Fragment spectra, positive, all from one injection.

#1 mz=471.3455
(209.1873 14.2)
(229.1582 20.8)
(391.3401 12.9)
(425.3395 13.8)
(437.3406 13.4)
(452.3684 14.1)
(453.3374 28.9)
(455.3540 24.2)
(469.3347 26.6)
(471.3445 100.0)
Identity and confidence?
Ion formula probably C30H47O4+. Observed at 7.4 min.

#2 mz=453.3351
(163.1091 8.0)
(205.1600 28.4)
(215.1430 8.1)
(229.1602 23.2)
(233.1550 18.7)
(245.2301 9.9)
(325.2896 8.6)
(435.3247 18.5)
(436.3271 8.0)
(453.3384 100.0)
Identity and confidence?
Ion formula probably C30H45O3+. Observed at 7.4 min.

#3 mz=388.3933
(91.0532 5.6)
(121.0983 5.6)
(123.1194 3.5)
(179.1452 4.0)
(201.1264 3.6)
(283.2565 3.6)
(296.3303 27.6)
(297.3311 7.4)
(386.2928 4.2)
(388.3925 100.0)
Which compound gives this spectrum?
[M]+ of C27H50N; a weak lead is N-Benzyldimethylstearyl ammonium, CCCCCCCCCCCCCCCCCC[N+](C)(C)Cc1ccccc1 or something close to it. Observed at 7.4 min.

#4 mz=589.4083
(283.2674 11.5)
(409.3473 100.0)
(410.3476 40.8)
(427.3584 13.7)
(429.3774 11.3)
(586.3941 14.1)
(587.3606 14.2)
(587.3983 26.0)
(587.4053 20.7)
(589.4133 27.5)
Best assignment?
Ion formula probably C35H57O7+. This scan alone may not settle the call. Observed at 7.4 min.

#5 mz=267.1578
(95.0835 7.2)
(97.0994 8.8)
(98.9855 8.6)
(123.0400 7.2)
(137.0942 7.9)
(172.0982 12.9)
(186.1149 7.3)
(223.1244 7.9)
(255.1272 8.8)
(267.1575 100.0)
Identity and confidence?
Ion formula probably C15H23O4+. This scan alone may not settle the call. Observed at 7.4 min.

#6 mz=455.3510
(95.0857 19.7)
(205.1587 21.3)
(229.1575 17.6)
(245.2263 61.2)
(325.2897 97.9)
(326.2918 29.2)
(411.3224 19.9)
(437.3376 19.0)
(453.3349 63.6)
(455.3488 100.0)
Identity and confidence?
Ion formula probably C30H47O3+. (p = 0.67). Observed at 7.4 min.
Fragment ions: 455.3488: C30H47O3+ (precursor); 325.2897: C24H37+ (loss of C6H10O3); 245.2263: C18H29+; 229.1575: C16H21O+; 205.1587: C14H21O+; 95.0857: C7H11+

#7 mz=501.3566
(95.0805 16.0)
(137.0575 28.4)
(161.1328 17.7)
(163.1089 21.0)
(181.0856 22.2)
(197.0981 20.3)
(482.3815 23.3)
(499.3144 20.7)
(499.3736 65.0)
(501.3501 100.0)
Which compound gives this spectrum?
Small ions: 161.1328 C12H17+. Observed at 7.4 min.

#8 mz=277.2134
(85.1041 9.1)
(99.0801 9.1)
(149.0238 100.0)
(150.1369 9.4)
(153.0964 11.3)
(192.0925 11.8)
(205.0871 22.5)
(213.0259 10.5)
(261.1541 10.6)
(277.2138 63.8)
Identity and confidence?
Ion formula probably C16H30NaO2+. Another ion of the same compound would help confirm this. Much of the strong signal is not assigned to this ion. Observed at 7.4 min.

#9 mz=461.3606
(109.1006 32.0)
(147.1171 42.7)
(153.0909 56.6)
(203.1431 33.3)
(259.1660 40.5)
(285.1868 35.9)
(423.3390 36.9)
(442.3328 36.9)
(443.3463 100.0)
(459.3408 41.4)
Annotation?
Ion formula probably C29H49O4+. This scan alone may not settle the call. Observed at 7.4 min.

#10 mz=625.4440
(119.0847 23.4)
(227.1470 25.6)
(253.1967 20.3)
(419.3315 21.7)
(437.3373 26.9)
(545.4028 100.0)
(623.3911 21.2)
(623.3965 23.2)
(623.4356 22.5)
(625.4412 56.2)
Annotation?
Unassigned. Observed at 7.5 min.

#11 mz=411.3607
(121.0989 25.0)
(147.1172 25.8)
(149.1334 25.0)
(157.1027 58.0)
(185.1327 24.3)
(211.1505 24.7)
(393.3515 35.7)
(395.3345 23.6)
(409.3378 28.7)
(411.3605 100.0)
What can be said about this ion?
Ion formula probably C29H47O+. This scan alone may not settle the call. Observed at 7.5 min.

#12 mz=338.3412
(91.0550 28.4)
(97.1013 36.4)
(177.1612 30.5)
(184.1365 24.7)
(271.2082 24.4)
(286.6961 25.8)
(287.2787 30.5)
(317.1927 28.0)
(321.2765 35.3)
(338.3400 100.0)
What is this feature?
Ion formula probably C22H44NO+. This scan alone may not settle the call. Much of the strong signal is not assigned to this ion. Observed at 7.5 min.

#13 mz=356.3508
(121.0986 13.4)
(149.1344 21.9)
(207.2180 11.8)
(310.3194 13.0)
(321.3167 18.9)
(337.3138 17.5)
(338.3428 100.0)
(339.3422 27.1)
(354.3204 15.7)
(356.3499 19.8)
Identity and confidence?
Ion formula probably C22H46NO2+. Observed at 7.5 min.

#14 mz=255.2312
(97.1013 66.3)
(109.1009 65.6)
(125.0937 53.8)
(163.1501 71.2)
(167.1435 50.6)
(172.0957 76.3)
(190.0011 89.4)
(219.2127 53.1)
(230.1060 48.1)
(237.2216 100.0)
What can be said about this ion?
Composition C16H31O2+; not identified further. Much of the strong signal is not assigned to this ion. Observed at 7.5 min.

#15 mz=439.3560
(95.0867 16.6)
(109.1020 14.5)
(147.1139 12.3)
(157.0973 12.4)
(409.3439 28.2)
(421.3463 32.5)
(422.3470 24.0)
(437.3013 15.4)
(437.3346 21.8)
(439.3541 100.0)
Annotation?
Ion formula probably C30H47O2+. Observed at 7.5 min.

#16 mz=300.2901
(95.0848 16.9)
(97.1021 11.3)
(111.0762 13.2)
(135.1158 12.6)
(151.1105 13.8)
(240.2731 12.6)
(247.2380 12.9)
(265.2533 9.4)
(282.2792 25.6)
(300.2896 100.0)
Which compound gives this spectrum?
Composition C18H38NO2+; not identified further. Observed at 7.5 min.

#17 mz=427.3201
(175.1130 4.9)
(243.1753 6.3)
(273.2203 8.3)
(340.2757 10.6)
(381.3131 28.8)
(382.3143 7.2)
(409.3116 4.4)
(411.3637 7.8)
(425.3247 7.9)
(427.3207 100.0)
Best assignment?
Ion formula probably C28H43O3+. (p = 0.86). Observed at 7.5 min.
Fragment ions: 427.3207: C28H43O3+ (precursor); 409.3116: C28H41O2+ (loss of H2O); 381.3131: C27H41O+ (loss of CH2O2); 340.2757: C24H36O+•; 273.2203: C19H29O+ (loss of C9H14O2); 243.1753: C17H23O+ (loss of C11H20O2)

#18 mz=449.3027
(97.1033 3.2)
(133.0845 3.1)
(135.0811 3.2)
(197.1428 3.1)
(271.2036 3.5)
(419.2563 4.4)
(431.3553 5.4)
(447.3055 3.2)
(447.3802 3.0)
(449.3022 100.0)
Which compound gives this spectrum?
Ion formula probably C28H42NaO3+. Another ion of the same compound would help confirm this. Observed at 7.5 min.

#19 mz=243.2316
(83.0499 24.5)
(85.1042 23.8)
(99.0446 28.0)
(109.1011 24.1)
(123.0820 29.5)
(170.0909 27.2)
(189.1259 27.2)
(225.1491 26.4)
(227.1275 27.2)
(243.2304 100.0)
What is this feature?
Likely formula C15H30O2 ([M+H]+, ion C15H31O2+). Much of the strong signal is not assigned to this ion. Observed at 7.6 min.

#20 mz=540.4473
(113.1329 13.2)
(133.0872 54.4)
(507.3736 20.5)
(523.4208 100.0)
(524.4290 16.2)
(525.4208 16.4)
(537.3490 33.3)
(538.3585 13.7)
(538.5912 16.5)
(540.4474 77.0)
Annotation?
Ion formula probably C28H62NO8+. This scan alone may not settle the call. Observed at 7.6 min.

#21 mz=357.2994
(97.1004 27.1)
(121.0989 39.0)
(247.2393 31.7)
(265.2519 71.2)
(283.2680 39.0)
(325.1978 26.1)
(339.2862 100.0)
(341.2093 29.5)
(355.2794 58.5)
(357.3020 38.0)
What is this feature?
Composition C21H41O4+; not identified further. Observed at 7.6 min.

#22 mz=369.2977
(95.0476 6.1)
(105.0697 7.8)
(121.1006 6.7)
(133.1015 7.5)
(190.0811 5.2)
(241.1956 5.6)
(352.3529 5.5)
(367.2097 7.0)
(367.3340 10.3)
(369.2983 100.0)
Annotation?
Ion formula probably C20H42NaO4+. Another ion of the same compound would help confirm this. Observed at 7.7 min.

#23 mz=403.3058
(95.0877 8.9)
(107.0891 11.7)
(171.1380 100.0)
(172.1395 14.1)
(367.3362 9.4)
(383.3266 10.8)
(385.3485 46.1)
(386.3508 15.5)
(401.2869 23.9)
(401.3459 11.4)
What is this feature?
[M+H]+ of C22H42O6; a weak lead is Triethylene glycol bis(2-ethylhexanoate), CCCCC(CC)C(=O)OCCOCCOCCOC(=O)C(CC)CCCC or something close to it. Observed at 7.7 min.

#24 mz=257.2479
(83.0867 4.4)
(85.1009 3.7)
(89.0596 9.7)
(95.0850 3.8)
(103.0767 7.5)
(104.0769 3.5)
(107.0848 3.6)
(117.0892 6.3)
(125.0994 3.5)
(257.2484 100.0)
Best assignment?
Composition C16H33O2+; not identified further. Observed at 7.9 min.

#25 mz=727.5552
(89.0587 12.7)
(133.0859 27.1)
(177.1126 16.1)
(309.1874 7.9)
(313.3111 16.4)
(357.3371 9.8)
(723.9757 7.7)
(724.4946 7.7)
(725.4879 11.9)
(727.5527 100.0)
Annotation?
Ion formula probably C38H79O12+. Observed at 8.2 min.

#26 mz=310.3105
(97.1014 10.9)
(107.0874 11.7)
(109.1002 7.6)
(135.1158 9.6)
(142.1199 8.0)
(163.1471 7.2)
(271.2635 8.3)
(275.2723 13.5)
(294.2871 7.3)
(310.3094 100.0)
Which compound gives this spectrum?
Ion formula probably C20H40NO+. Observed at 8.2 min.

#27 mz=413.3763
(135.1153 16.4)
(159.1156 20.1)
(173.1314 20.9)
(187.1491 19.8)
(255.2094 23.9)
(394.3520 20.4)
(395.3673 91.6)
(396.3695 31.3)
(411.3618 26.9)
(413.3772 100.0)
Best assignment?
Ion formula probably C29H49O+. Observed at 8.2 min.

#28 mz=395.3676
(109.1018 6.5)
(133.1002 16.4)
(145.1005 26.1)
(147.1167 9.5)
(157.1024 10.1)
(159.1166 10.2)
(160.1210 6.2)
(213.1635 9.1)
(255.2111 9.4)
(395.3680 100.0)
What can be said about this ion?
Ion formula probably C29H47+. (p = 0.88). Observed at 8.8 min.
Ranked candidates: 0.19 Ikshusterol, CCC(CCC(C)C1CCC2C3C(O)C=C4CC(O)CCC4(C)C3CCC12C)C(C)C as [M+H-2H2O]+; 0.04 Stigmast-4-ene-3,6-diol, CCC(CCC(C)C1CCC2C3CC(O)C4=CC(O)CCC4(C)C3CCC12C)C(C)C as [M+H-2H2O]+; 0.04 CCC(CCC(C)C1CCC2C3C=CC4=CC=CCC4(C)C3CCC12C)C(C)C as [M+H]+; 0.73 not listed
Fragment ions: 395.3680: C29H47+ (precursor); 255.2111: C19H27+ (loss of C10H20); 213.1635: C16H21+ (loss of C13H26); 159.1166: C12H15+; 147.1167: C11H15+; 145.1005: C11H13+; 133.1002: C10H13+; 109.1018: C8H13+

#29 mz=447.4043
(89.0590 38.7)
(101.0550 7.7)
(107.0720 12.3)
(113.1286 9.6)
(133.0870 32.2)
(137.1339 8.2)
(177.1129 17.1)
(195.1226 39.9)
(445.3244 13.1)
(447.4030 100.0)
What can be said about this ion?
Ion formula probably C26H55O5+. This scan alone may not settle the call. Observed at 8.9 min.

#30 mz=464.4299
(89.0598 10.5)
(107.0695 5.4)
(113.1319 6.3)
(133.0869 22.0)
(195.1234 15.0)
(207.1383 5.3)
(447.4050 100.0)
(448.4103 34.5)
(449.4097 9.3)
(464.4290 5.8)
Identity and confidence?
[M+NH4]+ of C26H54O5; a weak lead is 2-[2-[2-(2-octadecoxyethoxy)ethoxy]ethoxy]ethanol, CCCCCCCCCCCCCCCCCCOCCOCCOCCOCCO or something close to it. (p = 0.59). Observed at 8.9 min.
Ranked candidates for C26H54O5 [M+NH4]+: 0.59 2-[2-[2-(2-octadecoxyethoxy)ethoxy]ethoxy]ethanol, CCCCCCCCCCCCCCCCCCOCCOCCOCCOCCO; 0.41 not listed
Fragment ions: 464.4290: C26H58NO5+ (precursor); 447.4050: C26H55O5+ (loss of NH3); 195.1234: C8H19O5+; 113.1319: C8H17+; 107.0695: C4H11O3+

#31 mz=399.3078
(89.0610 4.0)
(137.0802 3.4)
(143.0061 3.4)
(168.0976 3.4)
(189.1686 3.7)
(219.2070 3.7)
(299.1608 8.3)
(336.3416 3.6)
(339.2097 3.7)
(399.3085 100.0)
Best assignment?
No confident match or formula. Observed at 9.0 min.

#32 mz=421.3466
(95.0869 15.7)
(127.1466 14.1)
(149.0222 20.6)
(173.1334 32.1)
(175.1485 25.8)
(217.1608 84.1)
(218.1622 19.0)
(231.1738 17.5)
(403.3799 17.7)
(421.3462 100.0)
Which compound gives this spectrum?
Ion formula probably C30H45O+. This scan alone may not settle the call. Observed at 9.0 min.

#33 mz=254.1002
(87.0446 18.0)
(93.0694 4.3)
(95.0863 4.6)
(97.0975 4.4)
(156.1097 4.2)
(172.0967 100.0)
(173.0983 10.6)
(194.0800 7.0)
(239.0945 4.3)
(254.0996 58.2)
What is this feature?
Likely formula C10H17NO5 ([M+Na]+, ion C10H17NNaO5+). This scan alone may not settle the call. (p = 0.72). Observed at 9.0 min.
Ranked candidates for C10H17NO5 [M+Na]+: 0.28 2-[acetyl(2-acetyloxyethyl)amino]ethyl acetate, CC(=O)OCCN(CCOC(C)=O)C(C)=O; 0.05 CC(=O)OC1CN2CCC(O)C2C(O)C1O; 0.04 (2-acetamido-3-acetyloxy-2-methylpropyl) acetate, CC(=O)NC(C)(COC(C)=O)COC(C)=O; 0.03 CC(=O)OC1CCN2CC(O)C(O)C(O)C12; 0.60 not listed
Fragment ions: 254.0996: C10H17NNaO5+ (precursor); 172.0967: C8H14NO3+ (loss of C2H3NaO2); 95.0863: C7H11+ (loss of C3H6NNaO5); 93.0694: C7H9+ (loss of C3H8NNaO5); 87.0446: C4H7O2+ (loss of C6H10NNaO3)

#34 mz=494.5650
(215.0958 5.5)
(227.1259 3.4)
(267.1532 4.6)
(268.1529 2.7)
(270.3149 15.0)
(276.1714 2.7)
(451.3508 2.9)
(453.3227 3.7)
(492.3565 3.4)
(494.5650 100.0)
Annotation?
Ion formula probably C34H72N+. This scan alone may not settle the call. Observed at 9.0 min.

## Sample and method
Listed for the study as a whole: Homo sapiens, environmental samples
Mass spectrometer: maXis
Preparation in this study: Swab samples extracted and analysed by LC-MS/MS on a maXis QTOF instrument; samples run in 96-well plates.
Sample: material: house floor surface
Dataset: Amazon skin and environmental samples
Tags: Amazon, skin, environment
Accession: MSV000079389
